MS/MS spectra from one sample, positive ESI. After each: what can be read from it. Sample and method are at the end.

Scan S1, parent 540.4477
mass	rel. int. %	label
85.1017	19	C6H13+
87.0445	4	C4H7O2+
89.0602	100
90.0635	5
117.0911	4	C6H13O2+
133.0859	70
134.0892	5
177.1120	19
327.2008	22	C14H31O8+
523.4201	11	C28H59O8+ (loss of NH3)
524.4241	5
-> Tentatively CCCCCCCCCCCCCCOCCOCCOCCOCCOCCOCCOCCO or a related isomer (C28H58O8, [M+NH4]+). Retention time: 5.7 min.
Ranked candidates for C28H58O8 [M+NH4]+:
  CCCCCCCCCCCCCCOCCOCCOCCOCCOCCOCCOCCO, p=0.52
  not listed, p=0.48

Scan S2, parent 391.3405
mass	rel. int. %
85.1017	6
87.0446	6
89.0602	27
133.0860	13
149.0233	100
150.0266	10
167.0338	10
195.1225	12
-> Composition C22H47O5+; not identified further. Retention time: 5.8 min.

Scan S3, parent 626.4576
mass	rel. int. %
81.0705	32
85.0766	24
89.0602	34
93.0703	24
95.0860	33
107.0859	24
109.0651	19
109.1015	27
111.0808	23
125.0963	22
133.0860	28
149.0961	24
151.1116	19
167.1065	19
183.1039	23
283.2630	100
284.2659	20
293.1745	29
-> Small ions: 151.1116 C10H15O+, 111.0808 C7H11O+, 109.1015 C8H13+, 109.0651 C7H9O+, 107.0859 C8H11+, 95.0860 C7H11+, 93.0703 C7H9+, 89.0602 C4H9O2+, 85.0766 C4H9N2+. No confident formula. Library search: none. Retention time: 5.8 min.

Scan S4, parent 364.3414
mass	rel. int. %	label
85.1016	20	C6H13+
89.0601	83
95.0859	5	C7H11+
107.0704	6	C4H11O3+
109.1013	4	C8H13+
133.0859	22
151.0963	100	C6H15O4+
152.0999	7
347.3157	14	C20H43O4+ (loss of NH3)
-> Tentatively 2-[2-(2-tetradecoxyethoxy)ethoxy]ethanol, CCCCCCCCCCCCCCOCCOCCOCCO or a related isomer (C20H42O4, [M+NH4]+). Likely class: Organooxygen compounds. Retention time: 5.7 min.
Ranked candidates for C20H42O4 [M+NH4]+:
  2-[2-(2-tetradecoxyethoxy)ethoxy]ethanol, CCCCCCCCCCCCCCOCCOCCOCCO, p=0.60
  not listed, p=0.40

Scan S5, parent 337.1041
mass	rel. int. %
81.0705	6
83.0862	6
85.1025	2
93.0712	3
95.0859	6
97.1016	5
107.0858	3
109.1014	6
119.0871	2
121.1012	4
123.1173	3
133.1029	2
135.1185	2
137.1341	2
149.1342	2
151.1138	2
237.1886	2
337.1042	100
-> Composition C18H18NaO5+; not identified further. Another ion of the same compound would help confirm this. Retention time: 5.8 min.

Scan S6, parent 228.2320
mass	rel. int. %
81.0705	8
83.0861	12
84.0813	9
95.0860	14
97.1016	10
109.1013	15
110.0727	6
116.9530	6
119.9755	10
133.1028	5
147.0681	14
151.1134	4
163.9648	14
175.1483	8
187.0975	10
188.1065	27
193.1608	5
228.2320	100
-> Composition C14H30NO+; not identified further. A better scan would help confirm this. Retention time: 5.8 min.

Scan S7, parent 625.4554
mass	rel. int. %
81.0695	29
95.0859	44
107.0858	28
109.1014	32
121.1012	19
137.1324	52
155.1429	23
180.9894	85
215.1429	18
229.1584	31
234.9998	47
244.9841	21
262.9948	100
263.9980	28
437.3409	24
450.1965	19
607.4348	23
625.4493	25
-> Small ions: 155.1429 C10H19O+, 137.1324 C10H17+, 109.1014 C8H13+, 107.0858 C8H11+, 95.0859 C7H11+, 81.0695 C6H9+. No confident formula. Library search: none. Retention time: 5.7 min.

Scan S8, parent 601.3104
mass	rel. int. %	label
81.0704	3	C6H9+
95.0858	3	C7H11+
177.0285	4	C4H11NaO4P+
179.0677	14	C8H12NaO3+
213.0286	5	C7H11NaO4P+
259.0339	20	C8H13NaO6P+
315.0963	37	C12H21NaO6P+
316.1000	5
443.1803	5	C19H33NaO8P+ (loss of C9H18O2)
471.1747	5	C20H33NaO9P+ (loss of C8H18O)
499.2425	15	C23H41NaO8P+ (loss of C5H10O2)
500.2458	5
501.2560	3
527.2376	13	C24H41NaO9P+ (loss of C4H10O)
528.2396	4
545.2483	9	C24H43NaO10P+ (loss of C4H8)
546.2517	3
601.3101	100	C28H51NaO10P+ precursor
-> C28H51NaO10P+; most likely C28H51O10P as [M+Na]+. No structure assigned. A better scan would help confirm this. Retention time: 5.7 min.

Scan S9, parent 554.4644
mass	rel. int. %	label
81.0705	44	C6H9+
85.1017	27	C6H13+
89.0602	100
91.0584	24
93.0704	39	C7H9+
95.0860	33	C7H11+
99.0444	24	C5H7O2+
107.0858	25	C8H11+
109.1014	25	C8H13+
111.0807	23	C7H11O+
121.1014	25
133.0859	62
151.0752	23	C9H11O2+
163.1116	28	C11H15O+
209.1167	36	C12H17O3+
223.0636	24
327.2005	22	C14H31O8+
355.0689	29
-> C29H64NO8+; most likely C29H60O8 as [M+NH4]+. No structure assigned. Likely class: Organooxygen compounds. A better scan would help confirm this. Retention time: 5.8 min.

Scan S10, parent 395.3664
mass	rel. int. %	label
81.0704	53	C6H9+
83.0860	17	C6H11+
85.1017	28	C6H13+
89.0602	61
95.0859	35	C7H11+
97.1016	18	C7H13+
105.0702	21	C8H9+
107.0858	21	C8H11+
109.1014	25	C8H13+
133.0872	31
133.1026	41
145.1011	60	C11H13+
147.1167	35	C11H15+
159.1167	56	C12H15+
173.1324	19	C13H17+
195.1225	46
377.3257	17
395.3671	100	C29H47+ precursor
-> Best ion formula, uncertain: C29H47+. A better scan would help confirm this. Retention time: 5.8 min.
Ranked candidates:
  Ikshusterol, CCC(CCC(C)C1CCC2C3C(O)C=C4CC(O)CCC4(C)C3CCC12C)C(C)C as [M+H-2H2O]+, p=0.15
  Stigmast-4-ene-3,6-diol, CCC(CCC(C)C1CCC2C3CC(O)C4=CC(O)CCC4(C)C3CCC12C)C(C)C as [M+H-2H2O]+, p=0.04
  CCC(CCC(C)C1CCC2C3C=CC4=CC=CCC4(C)C3CCC12C)C(C)C as [M+H]+, p=0.03
  not listed, p=0.78

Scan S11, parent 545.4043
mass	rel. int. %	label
81.0704	2	C6H9+
85.1017	2	C6H13+
89.0602	11
95.0860	2	C7H11+
121.0649	6	C8H9O+
133.0859	7
165.0909	4	C10H13O2+
177.0544	2
193.1222	2	C12H17O2+
209.1168	2	C12H17O3+
223.0599	4
251.0547	7
269.0657	3
325.1278	3
333.2778	2
359.2056	5
360.2094	2
545.4028	100	C28H58NaO8+ precursor
-> Tentatively CCCCCCCCCCCCCCOCCOCCOCCOCCOCCOCCOCCO or a related isomer (C28H58O8, [M+Na]+). Likely class: Organooxygen compounds. Another ion of the same compound would help confirm this. Retention time: 5.7 min.

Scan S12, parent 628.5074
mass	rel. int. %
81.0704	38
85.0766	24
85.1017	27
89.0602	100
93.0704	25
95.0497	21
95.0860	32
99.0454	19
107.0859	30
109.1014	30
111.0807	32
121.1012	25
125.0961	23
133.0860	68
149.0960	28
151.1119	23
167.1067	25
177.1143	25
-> Small ions: 151.1119 C10H15O+, 111.0807 C7H11O+, 109.1014 C8H13+, 107.0859 C8H11+, 95.0860 C7H11+, 95.0497 C6H7O+, 93.0704 C7H9+, 89.0602 C4H9O2+, 85.1017 C6H13+, 85.0766 C4H9N2+, 81.0704 C6H9+. No confident formula. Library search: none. Retention time: 5.8 min.

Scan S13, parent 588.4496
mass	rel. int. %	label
81.0705	17	C6H9+
85.1017	23	C6H13+
89.0602	100
95.0860	21	C7H11+
109.1013	18	C8H13+
121.0649	42	C8H9O+
125.0962	15
133.0859	82
135.0804	15
165.0908	30	C10H13O2+
177.1123	26
209.1171	17	C12H17O3+
227.1273	17	C12H19O4+
289.2522	16	C20H33O+
313.2726	19	C19H37O3+
333.2775	23
403.2324	28	C20H35O8+ (loss of C12H27N)
571.4214	21	C32H59O8+ (loss of NH3)
-> Best ion formula, uncertain: C32H62NO8+. Retention time: 5.7 min.
Ranked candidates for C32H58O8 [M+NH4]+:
  CCCCCCCCCCCCc1ccc(OCCOCCOCCOCCOCCOCCOCCO)cc1, p=0.40
  not listed, p=0.60

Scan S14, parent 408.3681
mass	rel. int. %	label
83.0860	4	C6H11+
85.1017	29	C6H13+
89.0602	100
90.0634	5
107.0705	8	C4H11O3+
133.0859	50
134.0893	4
151.0963	8	C6H15O4+
177.1120	12
195.1225	83	C8H19O5+
196.1259	9
257.0439	5
391.3415	38	C22H47O5+ (loss of NH3)
392.3452	13
-> Tentatively 2-[2-[2-(2-tetradecoxyethoxy)ethoxy]ethoxy]ethanol, CCCCCCCCCCCCCCOCCOCCOCCOCCO or a related isomer (C22H46O5, [M+NH4]+). Likely class: Organooxygen compounds. Retention time: 5.7 min.
Ranked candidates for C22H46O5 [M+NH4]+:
  2-[2-[2-(2-tetradecoxyethoxy)ethoxy]ethoxy]ethanol, CCCCCCCCCCCCCCOCCOCCOCCOCCO, p=0.69
  not listed, p=0.31

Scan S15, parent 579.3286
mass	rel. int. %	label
145.0047	6	C5H6O3P+
152.9945	15	C3H6O5P+
162.9789	14	C4H4O5P+
180.9894	79	C4H6O6P+
191.0099	5	C6H8O5P+
207.0050	5	C6H8O6P+
216.9893	10	C7H6O6P+
219.0050	15	C7H8O6P+
234.9998	50	C7H8O7P+
237.0518	14	C8H14O6P+
244.9841	20	C8H6O7P+
262.9947	100	C8H8O8P+
263.9980	10
293.1144	7	C12H22O6P+
319.0572	20
375.1196	9
393.1301	7	C16H26O9P+ (loss of C12H26O)
449.1929	12	C20H34O9P+ (loss of C8H18O)
-> Best ion formula, uncertain: C28H52O10P+. Retention time: 5.7 min.

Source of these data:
Listed for the study as a whole: Homo sapiens, environmental samples
MS platform: Orbitrap (Q-Exactive)
Study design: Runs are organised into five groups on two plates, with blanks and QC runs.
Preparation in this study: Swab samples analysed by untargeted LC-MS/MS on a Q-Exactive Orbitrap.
Sample: material: swab
